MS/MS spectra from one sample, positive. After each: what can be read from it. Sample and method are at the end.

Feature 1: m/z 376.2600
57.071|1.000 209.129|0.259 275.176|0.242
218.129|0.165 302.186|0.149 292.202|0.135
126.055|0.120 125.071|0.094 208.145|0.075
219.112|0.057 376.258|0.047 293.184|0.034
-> Main product ions: 302.186 C17H24N3O2+, 292.202 C16H26N3O2+, 275.176 C16H23N2O2+, 218.129 C12H16N3O+, 209.129 C11H17N2O2+, 57.071 C4H9+. [M+H]+ of C21H33N3O3, probably CC(C)(C)C(=O)Nc1cc(NC(=O)C(C)(C)C)cc(NC(=O)C(C)(C)C)c1. Likely class: Benzene and substituted derivatives. Retention 539 s.
Candidates for C21H33N3O3 [M+H]+, with the chance of each: CC(C)(C)C(=O)Nc1cc(NC(=O)C(C)(C)C)cc(NC(=O)C(C)(C)C)c1, p=0.74; something else, p=0.26

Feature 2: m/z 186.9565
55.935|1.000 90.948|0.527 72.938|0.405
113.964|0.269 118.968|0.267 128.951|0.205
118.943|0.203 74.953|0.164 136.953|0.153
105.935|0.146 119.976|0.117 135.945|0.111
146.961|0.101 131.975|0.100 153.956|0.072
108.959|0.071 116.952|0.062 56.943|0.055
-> Likely inorganic or metal-containing ion. Retention 540 s.

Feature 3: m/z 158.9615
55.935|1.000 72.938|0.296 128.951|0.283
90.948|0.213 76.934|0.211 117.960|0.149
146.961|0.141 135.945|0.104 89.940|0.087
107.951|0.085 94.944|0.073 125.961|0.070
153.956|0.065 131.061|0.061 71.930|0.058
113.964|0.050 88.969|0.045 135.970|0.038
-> Likely inorganic or metal-containing ion. Retention 548 s.

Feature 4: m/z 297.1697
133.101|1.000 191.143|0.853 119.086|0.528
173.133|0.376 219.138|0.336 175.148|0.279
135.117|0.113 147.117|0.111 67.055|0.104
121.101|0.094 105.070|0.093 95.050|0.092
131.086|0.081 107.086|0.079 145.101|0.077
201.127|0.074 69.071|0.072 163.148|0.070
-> Main product ions: 219.138 C14H19O2+, 191.143 C13H19O+, 175.148 C13H19+, 173.133 C13H17+, 133.101 C10H13+, 119.086 C9H11+. Likely formula C16H24O5 ([M+H]+, ion C16H25O5+). Retention 551 s.
Candidates for C16H24O5 [M+H]+, with the chance of each: Phomaone B, CC(=O)OC1C(O)C2COC(=O)C2(C)C2CCC(C)CC12, p=0.11; something else, p=0.89

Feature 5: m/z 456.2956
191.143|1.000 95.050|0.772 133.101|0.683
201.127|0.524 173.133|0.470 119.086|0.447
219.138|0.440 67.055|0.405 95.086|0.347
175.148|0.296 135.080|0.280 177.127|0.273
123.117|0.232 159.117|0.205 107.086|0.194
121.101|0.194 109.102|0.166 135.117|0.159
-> Peaks explained: 201.127 C14H17O+, 191.143 C13H19O+, 133.101 C10H13+, 95.050 C6H7O+. [M+NH4]+ of C24H38O7; a weak lead is C=CC1(C)CC(=O)C2(O)C(C)(O1)C(OC(=O)CCC)C(O)C1C(C)(C)CCC(O)C12C or something close to it. Likely class: Prenol lipids. Retention 552 s.

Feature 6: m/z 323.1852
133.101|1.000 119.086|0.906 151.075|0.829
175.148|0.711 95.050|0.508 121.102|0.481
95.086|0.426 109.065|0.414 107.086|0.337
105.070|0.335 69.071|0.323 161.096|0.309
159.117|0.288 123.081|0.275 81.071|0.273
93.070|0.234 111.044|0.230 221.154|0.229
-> Assigned ions: 151.075 C9H11O2+, 133.101 C10H13+, 119.086 C9H11+. Likely formula C18H26O5 ([M+H]+, ion C18H27O5+). Retention 553 s.
Candidates for C18H26O5 [M+H]+, with the chance of each: CC(=O)OC1C=C(C)C2(COC(=O)O2)C2(C)CCCC(C)(C)C12, p=0.09; CC(=O)OC1C(=O)C2C(C)(C)CCCC2(C)C2CC(=O)OC12C (in silico), p=0.08; something else, p=0.83

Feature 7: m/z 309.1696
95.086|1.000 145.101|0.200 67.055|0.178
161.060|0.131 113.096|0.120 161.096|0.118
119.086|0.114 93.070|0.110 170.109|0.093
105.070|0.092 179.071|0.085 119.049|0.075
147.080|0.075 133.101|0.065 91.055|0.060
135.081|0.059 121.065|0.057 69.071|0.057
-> Assigned ions: 145.101 C11H13+, 95.086 C7H11+, 67.055 C5H7+. Likely formula C17H24O5 ([M+H]+, ion C17H25O5+). Retention 553 s.

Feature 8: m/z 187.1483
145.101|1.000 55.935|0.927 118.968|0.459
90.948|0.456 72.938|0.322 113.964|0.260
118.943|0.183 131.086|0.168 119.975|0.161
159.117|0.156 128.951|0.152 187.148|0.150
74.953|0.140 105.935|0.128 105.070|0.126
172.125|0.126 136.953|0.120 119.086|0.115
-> Ion formula probably C14H19+. A better scan would help confirm this. Much of the strong signal is not assigned to this ion. Retention 554 s.

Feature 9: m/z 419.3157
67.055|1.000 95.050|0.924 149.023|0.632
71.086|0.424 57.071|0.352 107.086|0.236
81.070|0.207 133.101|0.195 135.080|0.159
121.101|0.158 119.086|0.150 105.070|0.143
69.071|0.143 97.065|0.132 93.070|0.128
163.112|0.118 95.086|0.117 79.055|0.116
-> Ion formula probably C26H43O4+. Retention 555 s.

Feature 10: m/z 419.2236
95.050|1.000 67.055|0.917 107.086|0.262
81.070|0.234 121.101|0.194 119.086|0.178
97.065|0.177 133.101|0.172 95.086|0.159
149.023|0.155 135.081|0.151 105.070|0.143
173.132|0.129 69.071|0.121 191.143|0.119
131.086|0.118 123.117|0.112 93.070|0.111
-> Fragments with one fitting formula: 107.086 C8H11+, 95.050 C6H7O+, 81.070 C6H9+. Retention 557 s.

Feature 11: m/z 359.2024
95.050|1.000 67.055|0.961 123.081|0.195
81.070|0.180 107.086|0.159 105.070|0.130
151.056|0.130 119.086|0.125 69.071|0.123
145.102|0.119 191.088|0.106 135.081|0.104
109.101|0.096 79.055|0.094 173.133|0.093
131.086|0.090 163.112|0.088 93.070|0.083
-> Fragments with one fitting formula: 123.081 C8H11O+, 95.050 C6H7O+, 81.070 C6H9+. Retention 558 s.

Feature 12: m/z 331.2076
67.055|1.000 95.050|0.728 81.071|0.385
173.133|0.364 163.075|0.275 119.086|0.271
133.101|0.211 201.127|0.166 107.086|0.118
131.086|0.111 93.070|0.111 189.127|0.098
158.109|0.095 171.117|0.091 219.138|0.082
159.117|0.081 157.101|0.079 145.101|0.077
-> Fragments with one fitting formula: 173.133 C13H17+, 95.050 C6H7O+, 81.071 C6H9+. Retention 558 s.

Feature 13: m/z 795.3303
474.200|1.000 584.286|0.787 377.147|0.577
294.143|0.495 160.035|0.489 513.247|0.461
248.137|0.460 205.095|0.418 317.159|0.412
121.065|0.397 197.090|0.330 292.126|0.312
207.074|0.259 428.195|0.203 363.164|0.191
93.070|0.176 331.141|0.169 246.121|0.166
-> Fragments with one fitting formula: 121.065 C8H9O+, 93.070 C7H9+. Retention 560 s.

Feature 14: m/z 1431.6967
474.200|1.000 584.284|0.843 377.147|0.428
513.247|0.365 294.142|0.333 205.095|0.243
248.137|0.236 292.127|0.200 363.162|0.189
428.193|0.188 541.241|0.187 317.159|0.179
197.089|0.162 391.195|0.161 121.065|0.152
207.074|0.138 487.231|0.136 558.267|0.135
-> [2M+Na]+ of C37H48N6O8; a weak lead is Antibiotic A-54556B, CC=CC=CC=CC(=O)NC(Cc1ccccc1)C(=O)NC1COC(=O)C2CCCN2C(=O)C(C)NC(=O)C(C)N(C)C(=O)C2CCCN2C1=O or something close to it. Likely class: Peptidomimetics. This ion alone may not settle the call. Retention 561 s.

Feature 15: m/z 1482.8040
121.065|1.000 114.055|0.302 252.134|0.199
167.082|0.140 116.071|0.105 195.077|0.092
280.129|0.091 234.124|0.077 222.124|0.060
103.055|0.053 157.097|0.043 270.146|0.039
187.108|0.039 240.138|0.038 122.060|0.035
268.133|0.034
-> Fragments with one fitting formula: 167.082 C8H11N2O2+, 121.065 C8H9O+, 114.055 C5H8NO2+. Retention 561 s.

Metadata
Instrument: Q Exactive HF
Preparation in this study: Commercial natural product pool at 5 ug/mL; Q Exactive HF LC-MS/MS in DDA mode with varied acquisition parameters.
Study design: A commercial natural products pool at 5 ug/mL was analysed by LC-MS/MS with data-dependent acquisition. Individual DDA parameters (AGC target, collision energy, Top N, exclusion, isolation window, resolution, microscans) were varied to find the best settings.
Dose: 5 ug/mL
Method: DDA, NCE 50
Material: commercial natural products pool
Study: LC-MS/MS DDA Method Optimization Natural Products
